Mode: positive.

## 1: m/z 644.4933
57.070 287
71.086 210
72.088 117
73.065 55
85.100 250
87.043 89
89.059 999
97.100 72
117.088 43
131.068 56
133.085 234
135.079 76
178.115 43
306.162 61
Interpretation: [M+NH4]+ of C32H66O11; a weak lead is CCCCCCCCCCCCOCCOCCOCCOCCOCCOCCOCCOCCOCCOCCO or something close to it. Class: Organooxygen compounds. Retention time: 452 s.
Fragment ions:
  m/z 135.079 C9H11O+
  m/z 89.059 C4H9O2+
  m/z 87.043 C4H7O2+
  m/z 85.100 C6H13+
  m/z 73.065 C4H9O+
  m/z 71.086 C5H11+
  m/z 57.070 C4H9+
Ranked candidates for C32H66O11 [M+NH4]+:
  0.52 CCCCCCCCCCCCOCCOCCOCCOCCOCCOCCOCCOCCOCCOCCO
  0.48 not listed

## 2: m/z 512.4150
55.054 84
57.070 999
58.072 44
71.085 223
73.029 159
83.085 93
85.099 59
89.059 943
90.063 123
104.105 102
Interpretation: [M+NH4]+ of C26H54O8; a weak lead is Dodecylheptaglycol, CCCCCCCCCCCCOCCOCCOCCOCCOCCOCCOCCO or something close to it. Class: Organooxygen compounds. Retention time: 446 s.
Fragment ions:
  m/z 89.059 C4H9O2+
  m/z 83.085 C6H11+
  m/z 73.029 C3H5O2+
  m/z 71.085 C5H11+
  m/z 57.070 C4H9+
  m/z 55.054 C4H7+
Ranked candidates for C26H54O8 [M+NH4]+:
  0.52 Dodecylheptaglycol, CCCCCCCCCCCCOCCOCCOCCOCCOCCOCCOCCO
  0.48 not listed

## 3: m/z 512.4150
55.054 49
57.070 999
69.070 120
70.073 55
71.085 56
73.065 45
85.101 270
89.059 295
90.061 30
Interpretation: Best ion formula, uncertain: C26H58NO8+. Retention time: 443 s.
Fragment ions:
  m/z 89.059 C4H9O2+
  m/z 85.101 C6H13+
  m/z 73.065 C4H9O+
  m/z 71.085 C5H11+
  m/z 69.070 C5H9+
  m/z 57.070 C4H9+
  m/z 55.054 C4H7+
Ranked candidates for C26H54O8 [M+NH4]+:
  0.31 Dodecylheptaglycol, CCCCCCCCCCCCOCCOCCOCCOCCOCCOCCOCCO
  0.03 CC(C)(C)CCOCCOCCOCCOCCOCCOCCOCCOCCC(C)(C)C
  0.66 not listed

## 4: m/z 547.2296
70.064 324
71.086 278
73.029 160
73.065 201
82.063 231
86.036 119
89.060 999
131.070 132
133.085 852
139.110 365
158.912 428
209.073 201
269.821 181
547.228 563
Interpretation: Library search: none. No formula scored well. By mass alone: 131.070 C6H11O3+, 89.060 C4H9O2+, 73.065 C4H9O+, 73.029 C3H5O2+, 71.086 C5H11+, 70.064 C4H8N+. Commonly read as 89.060 (polyethylene glycol unit), 70.064 (proline immonium), though other structures fit. Retention time: 440 s.

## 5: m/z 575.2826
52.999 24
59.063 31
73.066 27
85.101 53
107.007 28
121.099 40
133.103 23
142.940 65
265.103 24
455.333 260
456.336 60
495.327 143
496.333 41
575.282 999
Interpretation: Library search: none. No formula scored well. Precursor loses SO3 to 495.327. By mass alone: 85.101 C6H13+, 73.066 C4H9O+. Retention time: 442 s.

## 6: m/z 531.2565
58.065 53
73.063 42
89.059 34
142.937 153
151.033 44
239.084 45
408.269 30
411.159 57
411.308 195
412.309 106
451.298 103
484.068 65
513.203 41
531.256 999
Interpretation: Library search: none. No formula scored well. Precursor loses SO3 to 451.298. By mass alone: 89.059 C4H9O2+, 58.065 C3H8N+. Commonly read as 89.059 (polyethylene glycol unit), though other structures fit. Retention time: 440 s.

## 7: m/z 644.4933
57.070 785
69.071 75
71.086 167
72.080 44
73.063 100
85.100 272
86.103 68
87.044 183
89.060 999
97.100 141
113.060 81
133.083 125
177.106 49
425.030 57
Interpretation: [M+NH4]+ of C32H66O11; a weak lead is CCCCCCCCCCCCOCCOCCOCCOCCOCCOCCOCCOCCOCCOCCO or something close to it. Class: Organooxygen compounds. Retention time: 451 s.
Fragment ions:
  m/z 113.060 C6H9O2+
  m/z 89.060 C4H9O2+
  m/z 87.044 C4H7O2+
  m/z 85.100 C6H13+
  m/z 71.086 C5H11+
  m/z 69.071 C5H9+
  m/z 57.070 C4H9+
Ranked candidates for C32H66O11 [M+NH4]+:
  0.52 CCCCCCCCCCCCOCCOCCOCCOCCOCCOCCOCCOCCOCCOCCO
  0.48 not listed

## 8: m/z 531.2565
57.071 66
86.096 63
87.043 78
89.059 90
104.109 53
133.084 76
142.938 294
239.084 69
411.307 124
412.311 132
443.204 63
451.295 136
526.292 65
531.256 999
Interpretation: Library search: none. No formula scored well. By mass alone: 89.059 C4H9O2+, 87.043 C4H7O2+, 86.096 C5H12N+, 57.071 C4H9+. Commonly read as 89.059 (polyethylene glycol unit), 86.096 (leucine or isoleucine immonium), though other structures fit. Retention time: 439 s.

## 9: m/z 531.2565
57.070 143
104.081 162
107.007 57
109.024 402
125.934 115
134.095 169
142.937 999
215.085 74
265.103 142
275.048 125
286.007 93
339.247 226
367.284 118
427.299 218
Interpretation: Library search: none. No formula scored well. By mass alone: 104.081 C3H10N3O+, 57.070 C4H9+. Retention time: 440 s.

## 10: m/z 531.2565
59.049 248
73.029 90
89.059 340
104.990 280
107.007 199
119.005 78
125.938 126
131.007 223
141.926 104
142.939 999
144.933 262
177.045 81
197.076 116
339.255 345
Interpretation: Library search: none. No formula scored well. By mass alone: 89.059 C4H9O2+, 73.029 C3H5O2+, 59.049 C3H7O+. Commonly read as 89.059 (polyethylene glycol unit), though other structures fit. Retention time: 439 s.

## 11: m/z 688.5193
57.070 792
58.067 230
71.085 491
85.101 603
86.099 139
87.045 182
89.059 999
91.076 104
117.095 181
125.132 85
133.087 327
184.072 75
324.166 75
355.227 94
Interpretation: [M+NH4]+ of C34H70O12; a weak lead is CCCCCCCCCCCCOCCOCCOCCOCCOCCOCCOCCOCCOCCOCCOCCO or something close to it. Class: Organooxygen compounds. Retention time: 452 s.
Fragment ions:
  m/z 355.227 C23H31O3+
  m/z 324.166 C13H26NO8+
  m/z 125.132 C9H17+
  m/z 91.076 C4H11O2+
  m/z 89.059 C4H9O2+
  m/z 85.101 C6H13+
  m/z 71.085 C5H11+
  m/z 57.070 C4H9+
Ranked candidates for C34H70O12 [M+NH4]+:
  0.54 CCCCCCCCCCCCOCCOCCOCCOCCOCCOCCOCCOCCOCCOCCOCCO
  0.46 not listed

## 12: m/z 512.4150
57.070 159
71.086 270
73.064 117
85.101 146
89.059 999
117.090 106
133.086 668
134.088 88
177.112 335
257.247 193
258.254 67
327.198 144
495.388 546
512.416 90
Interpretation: [M+NH4]+ of C26H54O8; a weak lead is Dodecylheptaglycol, CCCCCCCCCCCCOCCOCCOCCOCCOCCOCCOCCO or something close to it. Class: Organooxygen compounds. Retention time: 447 s.
Fragment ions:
  m/z 512.416 C26H58NO8+ precursor
  m/z 495.388 C26H55O8+ loss of NH3
  m/z 257.247 C16H33O2+
  m/z 177.112 C8H17O4+
  m/z 133.086 C6H13O3+
  m/z 117.090 C6H13O2+
  m/z 89.059 C4H9O2+
  m/z 85.101 C6H13+
  m/z 73.064 C4H9O+
  m/z 71.086 C5H11+
  m/z 57.070 C4H9+
Ranked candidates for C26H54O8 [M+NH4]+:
  0.65 Dodecylheptaglycol, CCCCCCCCCCCCOCCOCCOCCOCCOCCOCCOCCO
  0.35 not listed

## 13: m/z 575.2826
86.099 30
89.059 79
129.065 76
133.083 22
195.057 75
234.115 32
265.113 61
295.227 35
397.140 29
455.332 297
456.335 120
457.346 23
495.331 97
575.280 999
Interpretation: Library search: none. No formula scored well. By mass alone: 129.065 C5H9N2O2+, 89.059 C4H9O2+. Commonly read as 89.059 (polyethylene glycol unit), though other structures fit. Retention time: 447 s.

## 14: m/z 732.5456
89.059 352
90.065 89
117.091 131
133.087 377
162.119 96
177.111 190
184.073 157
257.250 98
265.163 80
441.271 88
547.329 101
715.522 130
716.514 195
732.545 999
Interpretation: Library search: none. No formula scored well. By mass alone: 89.059 C4H9O2+. Commonly read as 89.059 (polyethylene glycol unit), though other structures fit. Retention time: 451 s.

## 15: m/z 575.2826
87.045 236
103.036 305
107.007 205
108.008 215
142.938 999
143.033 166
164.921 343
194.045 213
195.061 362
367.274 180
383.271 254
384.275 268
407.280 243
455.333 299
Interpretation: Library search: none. No formula scored well. By mass alone: 87.045 C4H7O2+. Retention time: 439 s.

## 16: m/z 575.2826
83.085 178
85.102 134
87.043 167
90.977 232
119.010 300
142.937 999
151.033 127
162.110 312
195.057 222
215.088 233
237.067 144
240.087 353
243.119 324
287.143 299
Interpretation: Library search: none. No formula scored well. By mass alone: 87.043 C4H7O2+, 83.085 C6H11+. Retention time: 447 s.

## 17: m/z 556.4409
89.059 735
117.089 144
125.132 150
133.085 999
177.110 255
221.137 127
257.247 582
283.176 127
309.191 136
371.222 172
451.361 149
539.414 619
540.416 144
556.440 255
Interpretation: [M+NH4]+ of C28H58O9; a weak lead is Octaethylene glycol monododecyl ether, CCCCCCCCCCCCOCCOCCOCCOCCOCCOCCOCCOCCO or something close to it. Class: Organooxygen compounds. Retention time: 449 s.
Fragment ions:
  m/z 556.440 C28H62NO9+ precursor
  m/z 539.414 C28H59O9+ loss of NH3
  m/z 451.361 C24H51O7+ loss of C4H11NO2
  m/z 283.176 C12H27O7+
  m/z 257.247 C16H33O2+
  m/z 221.137 C10H21O5+
  m/z 133.085 C6H13O3+
  m/z 125.132 C9H17+
  m/z 89.059 C4H9O2+
Ranked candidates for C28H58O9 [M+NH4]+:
  0.54 Octaethylene glycol monododecyl ether, CCCCCCCCCCCCOCCOCCOCCOCCOCCOCCOCCOCCO
  0.46 not listed

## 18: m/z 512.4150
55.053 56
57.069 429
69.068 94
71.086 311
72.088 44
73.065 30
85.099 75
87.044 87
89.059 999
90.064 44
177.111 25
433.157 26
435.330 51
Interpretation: [M+NH4]+ of C26H54O8; a weak lead is Dodecylheptaglycol, CCCCCCCCCCCCOCCOCCOCCOCCOCCOCCOCCO or something close to it. Class: Organooxygen compounds. Retention time: 449 s.
Fragment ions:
  m/z 435.330 C23H47O7+ loss of C3H11NO
  m/z 89.059 C4H9O2+
  m/z 87.044 C4H7O2+
  m/z 71.086 C5H11+
  m/z 57.069 C4H9+
  m/z 55.053 C4H7+
Ranked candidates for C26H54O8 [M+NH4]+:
  0.53 Dodecylheptaglycol, CCCCCCCCCCCCOCCOCCOCCOCCOCCOCCOCCO
  0.47 not listed

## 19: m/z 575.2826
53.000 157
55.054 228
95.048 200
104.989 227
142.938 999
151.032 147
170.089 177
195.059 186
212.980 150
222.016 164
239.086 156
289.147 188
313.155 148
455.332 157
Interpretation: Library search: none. No formula scored well. By mass alone: 55.054 C4H7+. Retention time: 444 s.

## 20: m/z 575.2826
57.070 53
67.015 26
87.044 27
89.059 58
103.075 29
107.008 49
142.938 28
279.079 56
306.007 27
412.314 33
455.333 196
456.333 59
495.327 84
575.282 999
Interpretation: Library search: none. No formula scored well. Precursor loses SO3 to 495.327. By mass alone: 89.059 C4H9O2+, 87.044 C4H7O2+, 57.070 C4H9+. Commonly read as 89.059 (polyethylene glycol unit), though other structures fit. Retention time: 444 s.

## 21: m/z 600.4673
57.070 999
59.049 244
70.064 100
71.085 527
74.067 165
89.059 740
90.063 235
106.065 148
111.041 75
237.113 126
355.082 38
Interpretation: Likely Polidocanol, CCCCCCCCCCCCOCCOCCOCCOCCOCCOCCOCCOCCOCCO or a close isomer (C30H62O10, [M+NH4]+). Class: Organooxygen compounds. Retention time: 449 s.
Fragment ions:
  m/z 237.113 C13H17O4+
  m/z 89.059 C4H9O2+
  m/z 71.085 C5H11+
  m/z 59.049 C3H7O+
  m/z 57.070 C4H9+
Ranked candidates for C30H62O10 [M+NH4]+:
  0.82 Polidocanol, CCCCCCCCCCCCOCCOCCOCCOCCOCCOCCOCCOCCOCCO
  0.18 not listed

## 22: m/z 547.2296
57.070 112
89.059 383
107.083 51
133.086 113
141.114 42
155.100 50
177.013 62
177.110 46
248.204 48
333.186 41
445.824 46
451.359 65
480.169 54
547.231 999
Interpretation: Best ion formula, uncertain: C30H36NaO8+. Retention time: 439 s.
Fragment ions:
  m/z 547.231 C30H36NaO8+ precursor
  m/z 57.070 C4H9+

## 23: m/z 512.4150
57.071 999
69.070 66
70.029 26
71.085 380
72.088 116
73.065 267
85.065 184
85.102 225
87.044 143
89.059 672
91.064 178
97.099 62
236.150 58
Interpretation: [M+NH4]+ of C26H54O8; a weak lead is Dodecylheptaglycol, CCCCCCCCCCCCOCCOCCOCCOCCOCCOCCOCCO or something close to it. Class: Organooxygen compounds. Retention time: 443 s.
Fragment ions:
  m/z 236.150 C10H22NO5+
  m/z 89.059 C4H9O2+
  m/z 87.044 C4H7O2+
  m/z 85.065 C5H9O+
  m/z 73.065 C4H9O+
  m/z 71.085 C5H11+
  m/z 69.070 C5H9+
  m/z 57.071 C4H9+
Ranked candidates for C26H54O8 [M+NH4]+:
  0.52 Dodecylheptaglycol, CCCCCCCCCCCCOCCOCCOCCOCCOCCOCCOCCO
  0.48 not listed

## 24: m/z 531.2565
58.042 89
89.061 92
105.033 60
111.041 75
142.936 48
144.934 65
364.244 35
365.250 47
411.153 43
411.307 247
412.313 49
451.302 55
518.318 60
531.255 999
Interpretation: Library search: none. No formula scored well. Precursor loses SO3 to 451.302. By mass alone: 89.061 C4H9O2+. Commonly read as 89.061 (polyethylene glycol unit), though other structures fit. Retention time: 442 s.

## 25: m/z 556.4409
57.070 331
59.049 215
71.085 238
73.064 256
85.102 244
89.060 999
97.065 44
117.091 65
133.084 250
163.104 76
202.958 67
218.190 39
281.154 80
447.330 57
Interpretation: Likely Octaethylene glycol monododecyl ether, CCCCCCCCCCCCOCCOCCOCCOCCOCCOCCOCCOCCO or a close isomer (C28H58O9, [M+NH4]+). Class: Organooxygen compounds. Retention time: 450 s.
Fragment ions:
  m/z 117.091 C6H13O2+
  m/z 97.065 C6H9O+
  m/z 89.060 C4H9O2+
  m/z 85.102 C6H13+
  m/z 73.064 C4H9O+
  m/z 71.085 C5H11+
  m/z 59.049 C3H7O+
  m/z 57.070 C4H9+
Ranked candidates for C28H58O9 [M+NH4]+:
  0.72 Octaethylene glycol monododecyl ether, CCCCCCCCCCCCOCCOCCOCCOCCOCCOCCOCCOCCO
  0.28 not listed

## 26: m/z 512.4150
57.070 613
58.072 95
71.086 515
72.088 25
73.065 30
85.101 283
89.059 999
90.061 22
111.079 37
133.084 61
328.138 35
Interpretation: [M+NH4]+ of C26H54O8; a weak lead is Dodecylheptaglycol, CCCCCCCCCCCCOCCOCCOCCOCCOCCOCCOCCO or something close to it. Class: Organooxygen compounds. Retention time: 443 s.
Fragment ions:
  m/z 89.059 C4H9O2+
  m/z 85.101 C6H13+
  m/z 71.086 C5H11+
  m/z 57.070 C4H9+
Ranked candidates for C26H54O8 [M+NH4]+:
  0.51 Dodecylheptaglycol, CCCCCCCCCCCCOCCOCCOCCOCCOCCOCCOCCO
  0.49 not listed

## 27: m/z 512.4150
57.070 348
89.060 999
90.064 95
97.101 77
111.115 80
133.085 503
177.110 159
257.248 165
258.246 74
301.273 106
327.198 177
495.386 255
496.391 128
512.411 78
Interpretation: [M+NH4]+ of C26H54O8; a weak lead is Dodecylheptaglycol, CCCCCCCCCCCCOCCOCCOCCOCCOCCOCCOCCO or something close to it. Class: Organooxygen compounds. Retention time: 443 s.
Fragment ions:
  m/z 512.411 C26H58NO8+ precursor
  m/z 495.386 C26H55O8+ loss of NH3
  m/z 257.248 C16H33O2+
  m/z 133.085 C6H13O3+
  m/z 97.101 C7H13+
  m/z 89.060 C4H9O2+
  m/z 57.070 C4H9+
Ranked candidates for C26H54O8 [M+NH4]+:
  0.50 Dodecylheptaglycol, CCCCCCCCCCCCOCCOCCOCCOCCOCCOCCOCCO
  0.50 not listed

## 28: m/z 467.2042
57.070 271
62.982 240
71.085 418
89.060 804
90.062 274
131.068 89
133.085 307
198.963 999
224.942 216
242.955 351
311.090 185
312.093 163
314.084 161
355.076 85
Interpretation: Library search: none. No formula scored well. By mass alone: 89.060 C4H9O2+, 71.085 C5H11+, 57.070 C4H9+. Commonly read as 89.060 (polyethylene glycol unit), though other structures fit. Retention time: 446 s.

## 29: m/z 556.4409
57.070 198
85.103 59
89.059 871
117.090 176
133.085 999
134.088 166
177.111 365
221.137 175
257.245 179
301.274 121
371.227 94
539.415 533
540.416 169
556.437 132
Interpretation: [M+NH4]+ of C28H58O9; a weak lead is Octaethylene glycol monododecyl ether, CCCCCCCCCCCCOCCOCCOCCOCCOCCOCCOCCOCCO or something close to it. Class: Organooxygen compounds. Retention time: 450 s.
Fragment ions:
  m/z 556.437 C28H62NO9+ precursor
  m/z 539.415 C28H59O9+ loss of NH3
  m/z 371.227 C16H35O9+ loss of C12H27N
  m/z 301.274 C18H37O3+
  m/z 221.137 C10H21O5+
  m/z 177.111 C8H17O4+
  m/z 133.085 C6H13O3+
  m/z 117.090 C6H13O2+
  m/z 89.059 C4H9O2+
  m/z 57.070 C4H9+
Ranked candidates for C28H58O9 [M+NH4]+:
  0.55 Octaethylene glycol monododecyl ether, CCCCCCCCCCCCOCCOCCOCCOCCOCCOCCOCCOCCO
  0.45 not listed

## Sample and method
Organism: Tolypocladium inflatum
Instrument: 6545 Q-TOF LC/MS
Preparation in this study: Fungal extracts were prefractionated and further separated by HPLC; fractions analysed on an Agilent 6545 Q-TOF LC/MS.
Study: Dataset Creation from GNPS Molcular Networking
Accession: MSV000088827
